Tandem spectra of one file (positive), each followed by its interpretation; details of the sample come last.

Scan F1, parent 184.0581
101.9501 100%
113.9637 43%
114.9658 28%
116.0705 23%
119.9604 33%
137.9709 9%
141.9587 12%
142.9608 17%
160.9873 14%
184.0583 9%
Reads as inorganic or metal-containing ion. (p = 0.80) The spectrum may be mixed. RT 24.6 min. Collision energy 30.

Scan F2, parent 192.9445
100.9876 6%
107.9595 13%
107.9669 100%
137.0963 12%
Reads as inorganic or metal-containing ion. (p = 0.80). RT 24.6 min. Collision energy 30.

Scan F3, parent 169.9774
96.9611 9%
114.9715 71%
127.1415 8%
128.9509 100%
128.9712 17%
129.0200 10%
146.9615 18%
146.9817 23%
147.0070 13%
Reads as inorganic or metal-containing ion. (p = 0.80). RT 24.6 min. Collision energy 30.

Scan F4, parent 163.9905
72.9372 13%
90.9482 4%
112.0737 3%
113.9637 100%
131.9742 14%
Reads as inorganic or metal-containing ion. (p = 0.80). RT 24.6 min. Collision energy 30.

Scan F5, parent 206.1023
73.0284 100% = C3H5O2+ (loss of C5H11NO3)
88.0763 19% = C4H10NO+ (loss of C4H6O4)
116.0524 12%
118.9496 10%
160.0968 77% = C7H14NO3+ (loss of CH2O2)
206.1025 90% = C8H16NO5+ (precursor)
Likely formula C8H15NO5 ([M+H]+, ion C8H16NO5+). Likely class: Carboxylic acids and derivatives. (p = 0.88). RT 24.7 min. Collision energy 30.
Chance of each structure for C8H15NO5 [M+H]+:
O=COCCN(CCO)CCOC=O (in silico) 12%
something else 88%

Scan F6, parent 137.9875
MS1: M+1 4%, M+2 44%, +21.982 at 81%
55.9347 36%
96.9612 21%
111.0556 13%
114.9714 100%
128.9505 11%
Reads as inorganic or metal-containing ion. (p = 0.80). RT 24.7 min. Collision energy 30.

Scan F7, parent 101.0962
55.0545 100% = C4H7+ (loss of C2H6O)
56.9651 24%
59.0495 50% = C3H7O+ (loss of C3H6)
59.9307 22%
70.0128 16%
78.9970 16%
83.0245 16%
83.0862 65% = C6H11+ (loss of H2O)
89.0020 31%
97.0079 16%
Likely formula C6H12O ([M+H]+, ion C6H13O+). (p = 0.89) The spectrum may be mixed. RT 24.7 min. Collision energy 30.
Chance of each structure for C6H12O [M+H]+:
Methyl isobutyl ketone, CC(=O)CC(C)C 34%
3-Hexen-1-ol, CCC=CCCO 3%
Ethyl isopropyl ketone, CCC(=O)C(C)C 3%
something else 60%

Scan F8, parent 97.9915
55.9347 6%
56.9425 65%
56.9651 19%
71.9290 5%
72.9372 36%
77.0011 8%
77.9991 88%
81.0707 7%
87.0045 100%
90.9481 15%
Probably not a sample metabolite as such: magnesium adduct ion, MgC2H4NS+. (p = 0.91) The spectrum may be mixed. RT 24.7 min. Collision energy 30.

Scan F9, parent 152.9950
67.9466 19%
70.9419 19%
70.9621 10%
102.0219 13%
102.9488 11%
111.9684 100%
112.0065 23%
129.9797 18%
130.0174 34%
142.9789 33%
Reads as inorganic or metal-containing ion. (p = 0.80). RT 24.7 min. Collision energy 30.

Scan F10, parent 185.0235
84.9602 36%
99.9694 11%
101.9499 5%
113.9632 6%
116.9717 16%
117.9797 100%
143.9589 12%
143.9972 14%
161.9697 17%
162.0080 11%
Reads as inorganic or metal-containing ion. (p = 0.80) The spectrum may be mixed. RT 24.7 min. Collision energy 30.

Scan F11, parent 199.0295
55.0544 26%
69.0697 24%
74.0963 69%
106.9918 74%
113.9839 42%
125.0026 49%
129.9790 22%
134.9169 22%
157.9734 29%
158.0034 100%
Unknown. RT 24.7 min. Collision energy 30.

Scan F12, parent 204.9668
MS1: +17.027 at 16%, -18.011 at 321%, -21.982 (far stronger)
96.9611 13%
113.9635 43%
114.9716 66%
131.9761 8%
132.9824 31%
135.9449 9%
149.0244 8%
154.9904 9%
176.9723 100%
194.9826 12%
Reads as inorganic or metal-containing ion. (p = 0.80). RT 24.7 min. Collision energy 30.

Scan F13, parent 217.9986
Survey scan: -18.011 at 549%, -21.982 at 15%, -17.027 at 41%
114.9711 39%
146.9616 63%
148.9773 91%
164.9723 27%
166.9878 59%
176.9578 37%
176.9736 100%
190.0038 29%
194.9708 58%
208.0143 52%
Reads as inorganic or metal-containing ion. (p = 0.80). RT 24.7 min. Collision energy 30.

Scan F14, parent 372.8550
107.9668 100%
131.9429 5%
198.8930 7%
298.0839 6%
Reads as inorganic or metal-containing ion. (p = 0.65). RT 24.7 min. Collision energy 30.

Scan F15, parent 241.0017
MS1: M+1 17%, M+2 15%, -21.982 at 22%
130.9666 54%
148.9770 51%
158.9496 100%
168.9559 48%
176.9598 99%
Reads as inorganic or metal-containing ion. (p = 0.65). RT 24.7 min. Collision energy 30.

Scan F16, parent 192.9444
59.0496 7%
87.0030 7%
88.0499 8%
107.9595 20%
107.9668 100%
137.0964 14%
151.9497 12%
Reads as inorganic or metal-containing ion. This scan alone may not settle the call. (p = 0.78). RT 24.7 min. Collision energy 30.

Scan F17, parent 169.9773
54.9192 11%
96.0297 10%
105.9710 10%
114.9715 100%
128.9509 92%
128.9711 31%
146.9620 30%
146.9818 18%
Reads as inorganic or metal-containing ion. (p = 0.80). RT 24.7 min. Collision energy 30.

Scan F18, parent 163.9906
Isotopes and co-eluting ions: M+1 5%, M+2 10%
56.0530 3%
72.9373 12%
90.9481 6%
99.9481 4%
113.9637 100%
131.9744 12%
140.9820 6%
Reads as inorganic or metal-containing ion. (p = 0.80). RT 24.7 min. Collision energy 30.

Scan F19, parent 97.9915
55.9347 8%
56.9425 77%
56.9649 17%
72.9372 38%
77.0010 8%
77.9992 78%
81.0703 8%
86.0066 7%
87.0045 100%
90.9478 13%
Probably not a sample metabolite as such: magnesium adduct ion, MgC2H4NS+. (p = 0.91) The spectrum may be mixed. RT 24.7 min. Collision energy 30.

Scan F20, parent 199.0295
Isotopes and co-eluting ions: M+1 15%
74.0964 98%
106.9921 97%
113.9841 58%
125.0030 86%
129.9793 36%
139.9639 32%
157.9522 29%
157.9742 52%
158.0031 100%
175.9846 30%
Unknown. RT 24.8 min. Collision energy 30.

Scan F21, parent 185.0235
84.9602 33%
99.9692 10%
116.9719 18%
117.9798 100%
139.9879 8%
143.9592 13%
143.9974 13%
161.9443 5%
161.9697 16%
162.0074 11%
Reads as inorganic or metal-containing ion. (p = 0.80) The spectrum may be mixed. RT 24.8 min. Collision energy 30.

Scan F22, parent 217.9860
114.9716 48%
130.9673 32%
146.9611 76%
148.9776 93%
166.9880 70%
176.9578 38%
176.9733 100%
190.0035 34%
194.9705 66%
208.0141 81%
Reads as inorganic or metal-containing ion. (p = 0.80) The spectrum may be mixed. RT 24.8 min. Collision energy 30.

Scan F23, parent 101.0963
55.0547 100% = C4H7+ (loss of C2H6O)
56.0237 11%
56.9650 18%
57.0703 14% = C4H9+ (loss of C2H4O)
59.0494 55% = C3H7O+ (loss of C3H6)
83.0247 21%
83.0861 71% = C6H11+ (loss of H2O)
89.0020 21%
97.0078 21%
Likely formula C6H12O ([M+H]+, ion C6H13O+). (p = 0.70) The spectrum may be mixed. RT 24.8 min. Collision energy 30.

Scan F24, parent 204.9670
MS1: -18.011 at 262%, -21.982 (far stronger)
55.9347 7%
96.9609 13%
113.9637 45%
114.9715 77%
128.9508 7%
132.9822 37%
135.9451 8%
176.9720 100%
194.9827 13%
Reads as inorganic or metal-containing ion. (p = 0.80). RT 24.8 min. Collision energy 30.

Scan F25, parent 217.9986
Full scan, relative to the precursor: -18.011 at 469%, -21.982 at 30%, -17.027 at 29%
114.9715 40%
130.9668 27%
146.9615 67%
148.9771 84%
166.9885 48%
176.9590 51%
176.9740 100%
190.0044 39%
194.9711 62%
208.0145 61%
Reads as inorganic or metal-containing ion. (p = 0.80). RT 24.8 min. Collision energy 30.

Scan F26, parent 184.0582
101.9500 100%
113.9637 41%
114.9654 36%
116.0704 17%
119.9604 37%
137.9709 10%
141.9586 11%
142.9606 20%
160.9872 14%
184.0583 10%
Reads as inorganic or metal-containing ion. (p = 0.80) The spectrum may be mixed. RT 24.8 min. Collision energy 30.

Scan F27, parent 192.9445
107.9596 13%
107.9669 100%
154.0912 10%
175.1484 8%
Reads as inorganic or metal-containing ion. This scan alone may not settle the call. (p = 0.78). RT 24.8 min. Collision energy 30.

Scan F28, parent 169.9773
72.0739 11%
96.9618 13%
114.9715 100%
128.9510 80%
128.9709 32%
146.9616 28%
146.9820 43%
Reads as inorganic or metal-containing ion. (p = 0.80). RT 24.8 min. Collision energy 30.

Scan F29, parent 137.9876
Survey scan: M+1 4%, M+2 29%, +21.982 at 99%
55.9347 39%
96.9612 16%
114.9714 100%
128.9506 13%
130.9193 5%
Reads as inorganic or metal-containing ion. (p = 0.80). RT 24.8 min. Collision energy 30.

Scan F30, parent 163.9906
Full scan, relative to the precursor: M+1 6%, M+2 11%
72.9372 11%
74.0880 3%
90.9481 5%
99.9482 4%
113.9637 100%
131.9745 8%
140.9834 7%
Reads as inorganic or metal-containing ion. (p = 0.80). RT 24.8 min. Collision energy 30.

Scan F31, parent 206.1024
73.0285 100% = C3H5O2+ (loss of C5H11NO3)
88.0759 11% = C4H10NO+ (loss of C4H6O4)
116.0520 15%
134.0799 11%
160.0969 59% = C7H14NO3+ (loss of CH2O2)
174.9627 10%
206.1019 73% = C8H16NO5+ (precursor)
Likely formula C8H15NO5 ([M+H]+, ion C8H16NO5+). Likely class: Carboxylic acids and derivatives. (p = 0.88). RT 24.8 min. Collision energy 30.
Chance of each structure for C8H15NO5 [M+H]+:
O=COCCN(CCO)CCOC=O (in silico) 12%
something else 88%

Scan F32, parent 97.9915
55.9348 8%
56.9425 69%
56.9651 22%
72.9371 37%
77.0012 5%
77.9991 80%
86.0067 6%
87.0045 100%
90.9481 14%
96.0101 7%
Reads as inorganic or metal-containing ion. (p = 0.80) The spectrum may be mixed. RT 24.8 min. Collision energy 30.

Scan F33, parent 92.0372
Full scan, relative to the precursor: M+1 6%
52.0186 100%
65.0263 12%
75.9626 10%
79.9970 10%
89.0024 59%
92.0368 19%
Losses from the precursor: HCN to 65.0263. By mass alone: 52.0186 C3H2N+. RT 24.8 min. Collision energy 30.

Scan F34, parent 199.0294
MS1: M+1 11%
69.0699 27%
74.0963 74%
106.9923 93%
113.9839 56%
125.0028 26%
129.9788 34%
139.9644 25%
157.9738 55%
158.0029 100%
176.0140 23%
Not annotated. RT 24.8 min. Collision energy 30.

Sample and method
Mass spectrometer: Thermo Q Exactive Orbitrap
Run type: pooled QC
Run details: material: Feces; chromatography: Reversed phase; Thermo Hypersil GOLD aQ (100 x 2.1mm,1.9um)
Project: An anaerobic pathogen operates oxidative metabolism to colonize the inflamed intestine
